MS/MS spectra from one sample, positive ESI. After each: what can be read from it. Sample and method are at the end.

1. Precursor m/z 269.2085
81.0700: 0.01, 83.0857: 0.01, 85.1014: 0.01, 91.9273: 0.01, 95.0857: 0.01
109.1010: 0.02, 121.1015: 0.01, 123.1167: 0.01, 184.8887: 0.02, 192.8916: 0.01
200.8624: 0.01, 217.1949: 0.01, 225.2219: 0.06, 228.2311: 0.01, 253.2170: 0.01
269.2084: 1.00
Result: Ion formula probably C14H30NaO3+. This ion alone may not settle the call. Observed at 621 s.

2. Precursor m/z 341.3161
81.0702: 0.23 = C6H9+, 83.0856: 0.09 = C6H11+, 93.0699: 0.07 = C7H9+, 95.0854: 0.27 = C7H11+, 97.1012: 0.07 = C7H13+
107.0853: 0.08 = C8H11+, 109.1012: 0.39 = C8H13+, 119.0854: 0.09 = C9H11+, 121.1011: 0.10 = C9H13+, 123.1170: 0.18 = C9H15+
127.1117: 0.61 = C8H15O+, 128.1150: 0.08, 135.1167: 0.26 = C10H15+, 137.0961: 0.08 = C9H13O+, 137.1327: 0.06 = C10H17+
153.1273: 0.15 = C10H17O+, 169.1223: 0.53 = C10H17O2+, 170.1537: 0.10 = C10H20NO+, 233.2261: 0.09 = C17H29+, 243.2104: 0.07
261.2215: 0.17, 262.2248: 0.04, 279.2314: 1.00, 280.2350: 0.25, 296.2576: 0.96 = C18H34NO2+ (loss of C2H7N)
296.2935: 0.23, 297.2608: 0.27, 297.2968: 0.07
Result: Ion formula probably C20H41N2O2+. Observed at 624 s.

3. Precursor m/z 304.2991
85.1012: 0.02, 89.0597: 0.02, 90.9766: 0.16, 91.0542: 0.42 = C7H7+, 91.9272: 0.01
92.0573: 0.02, 113.0598: 0.02, 212.2373: 0.22 = C14H30N+ (loss of C7H8), 213.2409: 0.05, 263.1978: 0.04
304.2993: 1.00 = precursor
Result: Composition C21H38N+; not identified further. This scan alone may not settle the call. Observed at 625 s.

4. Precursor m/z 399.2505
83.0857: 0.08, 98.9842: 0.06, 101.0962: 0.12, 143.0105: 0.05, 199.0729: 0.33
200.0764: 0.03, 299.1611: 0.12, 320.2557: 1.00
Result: Composition C18H40O7P+; not identified further. Observed at 629 s.

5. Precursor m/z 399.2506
83.0857: 0.16 = C6H11+, 85.1012: 0.04, 98.9843: 0.13 = H4O4P+, 101.0961: 0.24 = C6H13O+, 124.9998: 0.04
143.0103: 0.13 = C2H8O5P+, 199.0729: 0.66 = C6H16O5P+, 200.0764: 0.06, 299.1610: 0.23 = C12H28O6P+, 300.1645: 0.05
311.2936: 1.00, 318.2401: 0.46, 319.2440: 0.07, 320.2532: 0.04, 358.1502: 0.04
Result: Composition C18H40O7P+; not identified further. Observed at 635 s.

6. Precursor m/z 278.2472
79.0544: 0.13 = C6H7+, 81.0701: 0.84 = C6H9+, 93.0700: 0.23 = C7H9+, 95.0855: 0.80 = C7H11+, 107.0856: 0.27 = C8H11+
109.1012: 0.53 = C8H13+, 119.0854: 0.12 = C9H11+, 121.1012: 0.33 = C9H13+, 123.1168: 0.32 = C9H15+, 131.0858: 0.13 = C10H11+
133.1010: 0.11 = C10H13+, 135.1167: 0.30 = C10H15+, 137.1326: 0.15 = C10H17+, 145.1012: 0.14 = C11H13+, 147.1170: 0.15 = C11H15+
149.0233: 1.00, 149.1325: 0.25 = C11H17+, 159.1167: 0.09, 161.1325: 0.13 = C12H17+, 163.1483: 0.21 = C12H19+
173.1328: 0.19, 177.1638: 0.15 = C13H21+, 187.1482: 0.14, 243.2107: 0.38 = C18H27+ (loss of H2O + NH3), 244.2138: 0.12
261.2210: 0.71 = C18H29O+ (loss of NH3), 262.2244: 0.18, 278.2474: 0.38 = precursor
Result: Ion formula probably C18H32NO+. Observed at 639 s.

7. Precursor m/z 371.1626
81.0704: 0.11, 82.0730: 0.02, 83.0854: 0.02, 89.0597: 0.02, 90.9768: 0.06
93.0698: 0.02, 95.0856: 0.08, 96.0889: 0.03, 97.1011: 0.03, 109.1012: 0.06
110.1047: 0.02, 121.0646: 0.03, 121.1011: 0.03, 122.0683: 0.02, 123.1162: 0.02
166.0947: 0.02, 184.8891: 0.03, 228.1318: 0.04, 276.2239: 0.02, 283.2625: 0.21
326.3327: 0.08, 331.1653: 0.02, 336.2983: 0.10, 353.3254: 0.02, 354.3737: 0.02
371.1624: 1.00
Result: Low-mass fragments fit 123.1162 C9H15+, 121.1011 C9H13+, 121.0646 C8H9O+, 109.1012 C8H13+, 97.1011 C7H13+, 95.0856 C7H11+, 93.0698 C7H9+, 89.0597 C4H9O2+, 83.0854 C6H11+, 81.0704 C6H9+. No confident formula. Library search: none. Observed at 641 s.

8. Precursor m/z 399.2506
83.0857: 0.19 = C6H11+, 89.0594: 0.04 = C4H9O2+, 95.0855: 0.05 = C7H11+, 98.9841: 0.13 = H4O4P+, 101.0961: 0.33 = C6H13O+
124.9999: 0.05 = C2H6O4P+, 143.0105: 0.12 = C2H8O5P+, 199.0728: 0.79 = C6H16O5P+, 200.0760: 0.07, 299.1616: 0.27 = C12H28O6P+
311.2936: 1.00, 318.2406: 0.09, 358.1504: 0.30, 359.1487: 0.08
Result: Composition C18H40O7P+; not identified further. Observed at 641 s.

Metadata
Acquired on: Q Exactive
Run type: blank
Method: positive mode
Study: Marine DOM Hawaii K-Bay Survey
Keywords: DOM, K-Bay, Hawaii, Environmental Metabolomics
